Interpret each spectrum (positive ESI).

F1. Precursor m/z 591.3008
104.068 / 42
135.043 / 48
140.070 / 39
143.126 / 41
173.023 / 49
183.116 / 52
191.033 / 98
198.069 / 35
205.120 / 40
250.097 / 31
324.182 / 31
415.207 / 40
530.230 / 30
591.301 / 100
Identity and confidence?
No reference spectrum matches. No formula scored well. Retention time: 457 s.

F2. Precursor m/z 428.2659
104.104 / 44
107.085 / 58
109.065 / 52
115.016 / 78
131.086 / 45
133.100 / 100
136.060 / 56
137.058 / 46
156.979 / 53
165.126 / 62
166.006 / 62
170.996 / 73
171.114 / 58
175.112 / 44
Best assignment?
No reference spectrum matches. No formula scored well. Low-mass fragments fit 131.086 C10H11+, 107.085 C8H11+. Retention time: 442 s.

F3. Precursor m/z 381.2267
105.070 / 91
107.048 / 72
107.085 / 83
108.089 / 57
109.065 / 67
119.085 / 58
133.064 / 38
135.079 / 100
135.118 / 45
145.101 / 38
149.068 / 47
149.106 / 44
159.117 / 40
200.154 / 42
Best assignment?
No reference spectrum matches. No formula scored well. Low-mass fragments fit 159.117 C12H15+, 145.101 C11H13+, 107.085 C8H11+, 105.070 C8H9+. Retention time: 435 s.

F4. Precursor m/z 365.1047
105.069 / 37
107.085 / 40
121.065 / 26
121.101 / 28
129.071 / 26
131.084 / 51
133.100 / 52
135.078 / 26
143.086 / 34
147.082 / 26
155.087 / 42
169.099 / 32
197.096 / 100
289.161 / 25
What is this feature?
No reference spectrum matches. No formula scored well. Low-mass fragments fit 143.086 C11H11+. Retention time: 454 s.

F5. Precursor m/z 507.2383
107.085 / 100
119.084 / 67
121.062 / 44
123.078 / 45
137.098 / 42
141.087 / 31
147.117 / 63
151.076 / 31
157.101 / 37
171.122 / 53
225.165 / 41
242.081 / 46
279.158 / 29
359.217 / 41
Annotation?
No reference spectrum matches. No formula scored well. Low-mass fragments fit 157.101 C12H13+, 147.117 C11H15+. Retention time: 427 s.

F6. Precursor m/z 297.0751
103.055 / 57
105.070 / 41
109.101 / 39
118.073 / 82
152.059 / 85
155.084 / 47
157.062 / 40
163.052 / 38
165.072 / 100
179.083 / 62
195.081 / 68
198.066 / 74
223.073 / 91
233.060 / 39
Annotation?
Best ion formula, uncertain: C17H13O5+. Retention time: 453 s.

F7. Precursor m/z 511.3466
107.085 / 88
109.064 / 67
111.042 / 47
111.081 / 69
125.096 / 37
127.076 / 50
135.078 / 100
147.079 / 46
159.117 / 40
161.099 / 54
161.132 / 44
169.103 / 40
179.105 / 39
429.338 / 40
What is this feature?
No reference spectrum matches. No formula scored well. Low-mass fragments fit 161.132 C12H17+, 159.117 C12H15+, 127.076 C7H11O2+. Retention time: 454 s.

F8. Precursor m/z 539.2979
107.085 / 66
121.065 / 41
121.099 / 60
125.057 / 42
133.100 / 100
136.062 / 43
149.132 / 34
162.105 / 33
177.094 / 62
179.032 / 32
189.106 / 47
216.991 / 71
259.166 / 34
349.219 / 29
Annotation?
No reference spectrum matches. No formula scored well. Low-mass fragments fit 149.132 C11H17+, 107.085 C8H11+. Retention time: 447 s.

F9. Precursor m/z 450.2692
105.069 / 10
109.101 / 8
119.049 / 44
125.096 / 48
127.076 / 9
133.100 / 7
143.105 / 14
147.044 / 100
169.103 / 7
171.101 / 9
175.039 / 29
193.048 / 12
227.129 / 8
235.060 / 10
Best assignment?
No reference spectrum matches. No formula scored well. Low-mass fragments fit 127.076 C7H11O2+, 109.101 C8H13+, 105.069 C8H9+. Retention time: 452 s.

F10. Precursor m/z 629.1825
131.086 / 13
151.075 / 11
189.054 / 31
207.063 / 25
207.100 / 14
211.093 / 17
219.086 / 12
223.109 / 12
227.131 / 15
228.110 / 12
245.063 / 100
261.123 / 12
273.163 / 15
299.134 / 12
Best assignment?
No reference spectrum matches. Candidate ion formulas, none certain: C26H33N2O16+ 0.08. Low-mass fragments fit 131.086 C10H11+. Retention time: 437 s.

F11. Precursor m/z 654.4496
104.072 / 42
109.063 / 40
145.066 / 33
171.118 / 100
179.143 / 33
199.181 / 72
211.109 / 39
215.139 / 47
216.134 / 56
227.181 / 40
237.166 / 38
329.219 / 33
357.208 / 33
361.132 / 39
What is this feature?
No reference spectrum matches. No formula scored well. Retention time: 435 s.

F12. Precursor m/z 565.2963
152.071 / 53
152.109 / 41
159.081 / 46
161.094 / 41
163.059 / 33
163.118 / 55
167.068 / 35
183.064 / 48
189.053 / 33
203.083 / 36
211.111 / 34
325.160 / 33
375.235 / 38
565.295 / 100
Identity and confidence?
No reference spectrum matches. No formula scored well. Low-mass fragments fit 152.071 C8H10NO2+. Retention time: 427 s.

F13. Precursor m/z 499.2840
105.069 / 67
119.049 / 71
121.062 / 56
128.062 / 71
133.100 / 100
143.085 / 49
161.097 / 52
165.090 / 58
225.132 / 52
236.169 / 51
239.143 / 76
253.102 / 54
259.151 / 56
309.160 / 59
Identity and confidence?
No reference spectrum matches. No formula scored well. Retention time: 432 s.

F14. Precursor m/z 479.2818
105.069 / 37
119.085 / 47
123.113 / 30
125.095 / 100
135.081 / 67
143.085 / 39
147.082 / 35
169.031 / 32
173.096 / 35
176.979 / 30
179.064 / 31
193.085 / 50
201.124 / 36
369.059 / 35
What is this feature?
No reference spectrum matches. No formula scored well. Low-mass fragments fit 135.081 C9H11O+, 119.085 C9H11+, 105.069 C8H9+. Retention time: 446 s.

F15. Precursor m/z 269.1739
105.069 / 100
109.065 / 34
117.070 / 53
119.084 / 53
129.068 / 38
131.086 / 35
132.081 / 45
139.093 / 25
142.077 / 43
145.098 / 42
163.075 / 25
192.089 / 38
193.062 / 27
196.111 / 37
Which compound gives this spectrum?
Ion C15H25O4+, likely [M+H]+ of C15H24O4; structure open. Confidence 0.73. Retention time: 441 s.
Assigned peaks: m/z 105.069 C8H9+; m/z 109.065 C7H9O+; m/z 117.070 C9H9+; m/z 119.084 C9H11+; m/z 129.068 C10H9+; m/z 131.086 C10H11+

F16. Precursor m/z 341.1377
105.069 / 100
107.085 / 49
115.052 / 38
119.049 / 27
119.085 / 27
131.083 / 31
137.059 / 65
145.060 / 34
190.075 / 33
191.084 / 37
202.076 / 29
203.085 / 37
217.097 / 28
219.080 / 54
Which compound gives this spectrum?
Best ion formula, uncertain: C20H21O5+. Confidence 0.57. Retention time: 429 s.
Assigned peaks: m/z 105.069 C8H9+; m/z 107.085 C8H11+; m/z 119.049 C8H7O+; m/z 119.085 C9H11+; m/z 137.059 C8H9O2+; m/z 191.084 C15H11+; m/z 203.085 C16H11+; m/z 219.080 C16H11O+

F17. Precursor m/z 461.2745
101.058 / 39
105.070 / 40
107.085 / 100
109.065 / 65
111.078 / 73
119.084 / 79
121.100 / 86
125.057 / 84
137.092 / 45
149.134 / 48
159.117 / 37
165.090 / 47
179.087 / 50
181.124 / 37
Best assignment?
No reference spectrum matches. No formula scored well. Low-mass fragments fit 159.117 C12H15+, 105.070 C8H9+. Retention time: 451 s.

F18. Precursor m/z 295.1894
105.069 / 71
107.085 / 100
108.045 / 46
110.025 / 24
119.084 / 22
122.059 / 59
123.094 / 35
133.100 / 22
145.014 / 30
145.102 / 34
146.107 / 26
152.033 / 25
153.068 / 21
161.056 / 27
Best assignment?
Best ion formula, uncertain: C17H27O4+. Much of the strong signal is not assigned to this ion. Retention time: 428 s.

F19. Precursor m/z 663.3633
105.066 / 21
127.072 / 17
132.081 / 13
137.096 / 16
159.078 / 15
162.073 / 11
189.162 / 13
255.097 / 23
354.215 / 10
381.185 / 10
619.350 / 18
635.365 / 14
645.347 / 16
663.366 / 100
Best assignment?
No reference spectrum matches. No formula scored well. Losses from the precursor: H2O to 645.347, CO to 635.365. Low-mass fragments fit 132.081 C9H10N+. Retention time: 441 s.

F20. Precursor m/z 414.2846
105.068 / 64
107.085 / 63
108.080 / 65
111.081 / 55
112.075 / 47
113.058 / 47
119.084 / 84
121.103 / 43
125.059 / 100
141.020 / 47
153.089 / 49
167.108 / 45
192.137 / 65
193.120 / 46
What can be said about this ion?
Best ion formula, uncertain: C22H40NO6+. Confidence 0.79. Retention time: 438 s.
Assigned peaks: m/z 105.068 C8H9+; m/z 107.085 C8H11+; m/z 108.080 C7H10N+; m/z 111.081 C7H11O+; m/z 112.075 C6H10NO+; m/z 113.058 C6H9O2+; m/z 119.084 C9H11+; m/z 125.059 C7H9O2+; m/z 192.137 C12H18NO+; m/z 193.120 C12H17O2+

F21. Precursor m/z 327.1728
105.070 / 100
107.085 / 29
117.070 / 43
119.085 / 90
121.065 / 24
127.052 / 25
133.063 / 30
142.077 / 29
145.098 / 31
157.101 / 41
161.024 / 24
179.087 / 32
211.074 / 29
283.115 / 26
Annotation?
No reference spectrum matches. No formula scored well. Low-mass fragments fit 157.101 C12H13+, 121.065 C8H9O+, 117.070 C9H9+, 105.070 C8H9+. Retention time: 439 s.

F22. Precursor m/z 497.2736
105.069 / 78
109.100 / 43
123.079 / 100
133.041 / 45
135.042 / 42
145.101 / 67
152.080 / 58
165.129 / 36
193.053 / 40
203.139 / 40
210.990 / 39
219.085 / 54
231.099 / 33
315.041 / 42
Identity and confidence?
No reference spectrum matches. No formula scored well. Low-mass fragments fit 145.101 C11H13+, 105.069 C8H9+. Retention time: 431 s.

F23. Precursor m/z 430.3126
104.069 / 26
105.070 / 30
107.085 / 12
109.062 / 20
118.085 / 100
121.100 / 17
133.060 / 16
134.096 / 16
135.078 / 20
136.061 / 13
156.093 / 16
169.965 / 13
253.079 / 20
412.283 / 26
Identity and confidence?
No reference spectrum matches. No formula scored well. Low-mass fragments fit 134.096 C9H12N+, 118.085 C5H12NO2+, 107.085 C8H11+, 105.070 C8H9+, 104.069 C4H10NO2+. Retention time: 443 s.

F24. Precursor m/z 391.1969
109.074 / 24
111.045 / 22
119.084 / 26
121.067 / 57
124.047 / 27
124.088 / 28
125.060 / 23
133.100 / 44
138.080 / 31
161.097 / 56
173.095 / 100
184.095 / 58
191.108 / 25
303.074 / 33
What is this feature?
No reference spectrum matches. No formula scored well. Low-mass fragments fit 111.045 C6H7O2+. Retention time: 445 s.

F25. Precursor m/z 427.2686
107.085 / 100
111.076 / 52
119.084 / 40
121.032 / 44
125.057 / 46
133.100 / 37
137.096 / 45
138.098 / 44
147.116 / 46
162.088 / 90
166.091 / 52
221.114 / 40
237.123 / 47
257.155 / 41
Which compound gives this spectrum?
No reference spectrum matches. No formula scored well. Low-mass fragments fit 147.116 C11H15+, 107.085 C8H11+. Retention time: 456 s.

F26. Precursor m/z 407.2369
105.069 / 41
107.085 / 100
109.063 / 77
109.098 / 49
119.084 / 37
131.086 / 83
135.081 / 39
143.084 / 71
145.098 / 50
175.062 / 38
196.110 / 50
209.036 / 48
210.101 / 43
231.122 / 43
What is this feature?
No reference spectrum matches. No formula scored well. Low-mass fragments fit 135.081 C9H11O+, 105.069 C8H9+. Retention time: 449 s.

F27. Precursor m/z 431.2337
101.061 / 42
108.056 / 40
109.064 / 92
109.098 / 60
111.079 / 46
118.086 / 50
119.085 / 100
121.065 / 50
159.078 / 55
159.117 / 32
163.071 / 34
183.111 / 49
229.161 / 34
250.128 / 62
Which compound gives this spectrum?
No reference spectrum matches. No formula scored well. Low-mass fragments fit 159.117 C12H15+, 119.085 C9H11+, 118.086 C5H12NO2+. Retention time: 445 s.

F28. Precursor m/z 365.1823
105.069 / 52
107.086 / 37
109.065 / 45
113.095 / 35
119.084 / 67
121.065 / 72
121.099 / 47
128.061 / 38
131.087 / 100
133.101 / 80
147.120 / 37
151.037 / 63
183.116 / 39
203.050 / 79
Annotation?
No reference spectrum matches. No formula scored well. Low-mass fragments fit 109.065 C7H9O+, 107.086 C8H11+, 105.069 C8H9+. Retention time: 442 s.

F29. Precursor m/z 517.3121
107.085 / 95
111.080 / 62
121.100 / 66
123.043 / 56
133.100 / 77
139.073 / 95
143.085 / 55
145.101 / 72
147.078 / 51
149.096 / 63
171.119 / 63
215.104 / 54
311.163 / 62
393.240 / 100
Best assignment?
Best ion formula, uncertain: C30H45O7+. Another ion of the same compound would help confirm this. Confidence 0.56. Retention time: 434 s.
Assigned peaks: m/z 107.085 C8H11+; m/z 111.080 C7H11O+; m/z 123.043 C7H7O2+; m/z 143.085 C11H11+; m/z 145.101 C11H13+; m/z 149.096 C10H13O+; m/z 215.104 C14H15O2+; m/z 311.163 C20H23O3+

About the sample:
Sample origin: Oldenlandia diffusa
Mass spectrometer: 6545 Q-TOF LC/MS
Preparation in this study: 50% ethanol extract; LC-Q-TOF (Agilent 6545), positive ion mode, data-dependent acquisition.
Study design: Herbal medicine extract of Oldenlandia diffusa (BHSSC) was prepared with 50% ethanol and profiled by LC-Q-TOF in positive ion mode. Five replicate data-dependent acquisition runs are provided with no comparison groups.
Material: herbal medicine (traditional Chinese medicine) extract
Extract: 50% ethanol
Title: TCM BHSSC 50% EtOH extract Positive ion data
